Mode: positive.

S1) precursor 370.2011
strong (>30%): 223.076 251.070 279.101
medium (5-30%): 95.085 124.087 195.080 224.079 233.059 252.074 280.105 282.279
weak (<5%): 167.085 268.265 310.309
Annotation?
Best ion formula, uncertain: C22H28NO4+. Much of the strong signal is not assigned to this ion. tR 10.2 min.

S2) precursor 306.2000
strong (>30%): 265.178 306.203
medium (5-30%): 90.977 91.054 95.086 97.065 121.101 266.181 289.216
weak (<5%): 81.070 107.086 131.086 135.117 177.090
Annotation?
Small ions: 135.117 C10H15+, 131.086 C10H11+, 121.101 C9H13+, 107.086 C8H11+, 97.065 C6H9O+, 95.086 C7H11+, 91.054 C7H7+, 81.070 C6H9+. tR 10.2 min.

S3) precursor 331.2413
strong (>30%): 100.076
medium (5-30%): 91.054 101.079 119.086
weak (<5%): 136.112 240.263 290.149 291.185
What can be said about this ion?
Small ions: 119.086 C9H11+, 91.054 C7H7+. tR 10.2 min.

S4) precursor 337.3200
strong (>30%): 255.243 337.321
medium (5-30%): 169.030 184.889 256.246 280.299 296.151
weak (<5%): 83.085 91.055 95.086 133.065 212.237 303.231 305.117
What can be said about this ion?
Ranked ion formulas (unconfirmed): C21H41N2O+ 0.13. tR 10.2 min.

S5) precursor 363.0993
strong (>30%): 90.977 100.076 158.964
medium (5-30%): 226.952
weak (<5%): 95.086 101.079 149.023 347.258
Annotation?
The ion is C20H20KO4+. Another ion of the same compound would help confirm this. Much of the strong signal is not assigned to this ion. tR 10.2 min.

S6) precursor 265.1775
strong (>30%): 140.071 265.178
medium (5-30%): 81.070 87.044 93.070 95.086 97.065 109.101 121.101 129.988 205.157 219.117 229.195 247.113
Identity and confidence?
Best ion formula, uncertain: C14H26NaO3+. The call may need more than this one scan. tR 10.1 min.

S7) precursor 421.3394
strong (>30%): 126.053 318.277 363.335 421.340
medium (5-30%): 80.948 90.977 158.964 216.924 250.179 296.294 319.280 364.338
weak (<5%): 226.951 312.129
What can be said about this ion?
Likely pendecamaine, CCCCCCCCCCCCCCCC(=O)NCCC[N+](C)(C)CC(=O)[O-] or a close isomer (C23H46N2O3, [M+Na]+). tR 10.1 min.
Assigned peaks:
- 421.340 = C23H46N2NaO3+ precursor
- 363.335 = C21H44N2NaO+ (loss of C2H2O2)
- 318.277 = C19H37NNaO+
- 296.294 = C19H38NO+
- 250.179 = C13H25NNaO2+
- 126.053 = C4H9NNaO2+
Candidates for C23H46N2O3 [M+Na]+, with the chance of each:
- 0.80 pendecamaine, CCCCCCCCCCCCCCCC(=O)NCCC[N+](C)(C)CC(=O)[O-]
- 0.20 something else

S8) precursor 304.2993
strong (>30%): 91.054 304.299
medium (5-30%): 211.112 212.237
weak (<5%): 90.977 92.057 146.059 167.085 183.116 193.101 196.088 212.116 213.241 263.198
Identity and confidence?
The ion is C21H38N+. A better scan would help confirm this. tR 10.2 min.
Assigned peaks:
- 304.299 = C21H38N+ precursor
- 212.237 = C14H30N+ (loss of C7H8)
- 91.054 = C7H7+

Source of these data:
Mass spectrometer: Q Exactive
Sample: method: positive mode; run type: blank
Project: Marine DOM Hawaii K-Bay Survey
